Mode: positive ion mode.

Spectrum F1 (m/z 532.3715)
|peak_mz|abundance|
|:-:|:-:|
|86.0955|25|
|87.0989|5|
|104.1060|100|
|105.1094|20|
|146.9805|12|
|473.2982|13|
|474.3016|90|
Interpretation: Assigned ions: 473.2982 C23H47NaO6P+, 146.9805 C2H5NaO4P+, 104.1060 C5H14NO+, 86.0955 C5H12N+. A weak lead: LPC O-18:0, C26H56NO6P, [M+Na]+. Confidence 0.68. Observed at 841 s.

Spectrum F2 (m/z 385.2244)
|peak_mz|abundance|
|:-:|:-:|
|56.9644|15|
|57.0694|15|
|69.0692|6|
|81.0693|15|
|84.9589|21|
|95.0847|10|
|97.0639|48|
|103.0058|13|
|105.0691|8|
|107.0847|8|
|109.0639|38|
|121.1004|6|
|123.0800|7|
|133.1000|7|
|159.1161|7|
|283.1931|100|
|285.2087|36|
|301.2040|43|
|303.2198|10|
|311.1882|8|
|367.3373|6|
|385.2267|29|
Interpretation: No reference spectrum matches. No confident formula. Fragments with one fitting formula: 109.0639 C7H9O+, 97.0639 C6H9O+, 81.0693 C6H9+. Observed at 842 s.

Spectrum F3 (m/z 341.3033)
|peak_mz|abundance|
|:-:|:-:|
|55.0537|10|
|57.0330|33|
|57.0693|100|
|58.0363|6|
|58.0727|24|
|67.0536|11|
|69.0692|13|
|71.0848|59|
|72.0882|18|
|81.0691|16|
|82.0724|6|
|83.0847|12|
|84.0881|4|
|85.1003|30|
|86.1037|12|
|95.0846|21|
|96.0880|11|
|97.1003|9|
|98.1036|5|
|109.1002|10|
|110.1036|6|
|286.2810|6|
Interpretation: Probably MG 18:0, C21H42O4, as [M+H-H2O]+. Confidence 0.79. Observed at 842 s.

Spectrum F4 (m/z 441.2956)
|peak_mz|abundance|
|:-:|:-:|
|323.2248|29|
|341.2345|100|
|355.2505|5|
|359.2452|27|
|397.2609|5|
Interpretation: Best ion formula, uncertain: C26H42NaO4+. This scan alone may not settle the call. Some main peaks are unassigned, so the spectrum may be mixed. Observed at 842 s.

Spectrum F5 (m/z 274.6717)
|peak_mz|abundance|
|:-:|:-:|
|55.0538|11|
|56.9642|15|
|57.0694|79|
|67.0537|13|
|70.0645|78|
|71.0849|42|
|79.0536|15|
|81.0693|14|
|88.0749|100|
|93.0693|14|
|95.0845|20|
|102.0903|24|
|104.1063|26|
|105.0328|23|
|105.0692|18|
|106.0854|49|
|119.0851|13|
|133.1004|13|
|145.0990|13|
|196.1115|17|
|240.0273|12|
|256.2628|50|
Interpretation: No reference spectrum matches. No confident formula. Fragments with one fitting formula: 71.0849 C5H11+, 70.0645 C4H8N+, 57.0694 C4H9+. Possible markers: 70.0645 (proline immonium). Observed at 843 s.

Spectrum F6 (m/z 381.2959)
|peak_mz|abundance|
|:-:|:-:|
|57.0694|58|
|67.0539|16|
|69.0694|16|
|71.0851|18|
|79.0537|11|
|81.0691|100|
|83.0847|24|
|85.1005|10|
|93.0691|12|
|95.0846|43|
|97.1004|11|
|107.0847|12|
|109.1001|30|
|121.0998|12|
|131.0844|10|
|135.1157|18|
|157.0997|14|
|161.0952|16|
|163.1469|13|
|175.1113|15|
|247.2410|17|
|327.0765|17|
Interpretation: Probably MG 18:0, C21H42O4, as [M+Na]+. This ion alone may not settle the call. Confidence 0.79. Observed at 843 s.

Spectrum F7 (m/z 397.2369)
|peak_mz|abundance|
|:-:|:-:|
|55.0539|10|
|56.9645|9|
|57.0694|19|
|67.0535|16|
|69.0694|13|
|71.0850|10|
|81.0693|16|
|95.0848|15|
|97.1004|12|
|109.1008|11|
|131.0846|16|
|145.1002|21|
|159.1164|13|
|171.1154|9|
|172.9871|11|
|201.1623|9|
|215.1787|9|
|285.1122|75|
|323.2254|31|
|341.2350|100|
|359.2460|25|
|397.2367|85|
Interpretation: Assigned ions: 145.1002 C11H13+, 81.0693 C6H9+, 67.0535 C5H7+, 57.0694 C4H9+. C20H38NaO4S+; most likely C20H38O4S as [M+Na]+. No structure assigned. Observed at 844 s.

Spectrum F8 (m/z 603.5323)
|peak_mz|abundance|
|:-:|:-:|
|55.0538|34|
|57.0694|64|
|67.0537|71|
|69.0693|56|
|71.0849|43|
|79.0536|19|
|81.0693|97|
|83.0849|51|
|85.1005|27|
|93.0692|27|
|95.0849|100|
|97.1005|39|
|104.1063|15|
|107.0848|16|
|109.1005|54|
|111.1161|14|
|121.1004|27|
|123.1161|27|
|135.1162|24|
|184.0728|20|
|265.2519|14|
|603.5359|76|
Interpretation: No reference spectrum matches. No confident formula. Fragments with one fitting formula: 95.0849 C7H11+, 81.0693 C6H9+, 67.0537 C5H7+. Observed at 845 s.

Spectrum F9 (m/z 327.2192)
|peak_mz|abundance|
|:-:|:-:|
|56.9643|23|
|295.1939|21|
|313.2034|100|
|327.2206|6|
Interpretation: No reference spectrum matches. Candidate ion formulas, none certain: C16H31N4OS+ (score 0.10, explains 69%). Observed at 846 s.

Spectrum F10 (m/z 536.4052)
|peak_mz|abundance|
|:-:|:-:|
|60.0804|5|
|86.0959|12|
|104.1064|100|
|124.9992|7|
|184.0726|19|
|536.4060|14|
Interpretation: Peaks explained: 184.0726 C5H15NO4P+, 104.1064 C5H14NO+, 86.0959 C5H12N+. Probably LPC O-20:1, C28H58NO6P, as [M+H]+. Confidence 0.87. Observed at 846 s.

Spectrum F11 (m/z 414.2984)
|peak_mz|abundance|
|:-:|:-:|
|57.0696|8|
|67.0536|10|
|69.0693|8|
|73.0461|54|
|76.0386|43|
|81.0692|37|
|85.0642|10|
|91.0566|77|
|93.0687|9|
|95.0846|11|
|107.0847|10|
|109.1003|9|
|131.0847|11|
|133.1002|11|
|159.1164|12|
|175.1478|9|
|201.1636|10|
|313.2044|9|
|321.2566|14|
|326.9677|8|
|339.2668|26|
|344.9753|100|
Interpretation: Main product ions: 339.2668 C24H35O+, 159.1164 C12H15+, 131.0847 C10H11+, 95.0846 C7H11+, 81.0692 C6H9+, 76.0386 C2H6NO2+. The ion is C26H40NO3+. Observed at 846 s.

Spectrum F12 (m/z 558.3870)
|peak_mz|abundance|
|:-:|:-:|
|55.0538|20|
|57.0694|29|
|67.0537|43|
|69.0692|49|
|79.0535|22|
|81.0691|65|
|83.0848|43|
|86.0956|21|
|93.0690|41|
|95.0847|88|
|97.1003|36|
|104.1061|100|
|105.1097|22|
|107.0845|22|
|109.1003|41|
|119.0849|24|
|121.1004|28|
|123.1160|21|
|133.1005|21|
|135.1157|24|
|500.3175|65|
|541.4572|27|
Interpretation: C28H58NNaO6P+; most likely C28H58NO6P as [M+Na]+. No structure assigned. This scan alone may not settle the call. Confidence 0.92. Observed at 847 s.

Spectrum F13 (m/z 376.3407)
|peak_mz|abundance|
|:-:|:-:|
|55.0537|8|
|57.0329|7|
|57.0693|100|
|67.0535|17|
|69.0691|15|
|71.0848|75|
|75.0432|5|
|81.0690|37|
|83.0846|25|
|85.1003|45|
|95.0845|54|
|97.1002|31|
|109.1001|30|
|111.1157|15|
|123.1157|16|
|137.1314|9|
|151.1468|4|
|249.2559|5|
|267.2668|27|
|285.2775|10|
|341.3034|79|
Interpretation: Fragment formulas: 341.3034 C21H41O3+, 95.0845 C7H11+, 85.1003 C6H13+, 81.0690 C6H9+, 71.0848 C5H11+, 57.0693 C4H9+. A weak lead: MG 18:0, C21H42O4, [M+NH4]+. Confidence 0.52. Observed at 850 s.

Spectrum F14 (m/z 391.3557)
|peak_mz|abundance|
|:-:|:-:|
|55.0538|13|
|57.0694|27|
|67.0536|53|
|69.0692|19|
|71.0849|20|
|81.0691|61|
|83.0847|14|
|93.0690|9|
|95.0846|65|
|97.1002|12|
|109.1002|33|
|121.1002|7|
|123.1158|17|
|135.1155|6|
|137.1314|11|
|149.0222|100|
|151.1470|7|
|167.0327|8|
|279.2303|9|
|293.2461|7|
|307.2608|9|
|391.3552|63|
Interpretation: Fragments: 109.1002 C8H13+, 95.0846 C7H11+, 81.0691 C6H9+, 71.0849 C5H11+, 67.0536 C5H7+, 57.0694 C4H9+. The ion is C26H47O2+. Confidence 0.98. Observed at 853 s.

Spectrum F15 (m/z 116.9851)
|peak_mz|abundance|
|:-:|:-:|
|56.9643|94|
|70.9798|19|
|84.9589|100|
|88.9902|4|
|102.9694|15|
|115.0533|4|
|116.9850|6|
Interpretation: Likely inorganic or metal-containing ion. Confidence 0.80. Observed at 857 s.

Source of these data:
Species: Homo sapiens
Acquired on: Orbitrap Fusion Lumos
Study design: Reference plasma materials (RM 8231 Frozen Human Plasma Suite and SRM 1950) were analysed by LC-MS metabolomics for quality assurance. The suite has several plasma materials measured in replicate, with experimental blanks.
Sample metadata: method: C18 HSS T3, positive mode; material: plasma (NIST SRM 1950); extract: cold ethanol protein precipitation
Data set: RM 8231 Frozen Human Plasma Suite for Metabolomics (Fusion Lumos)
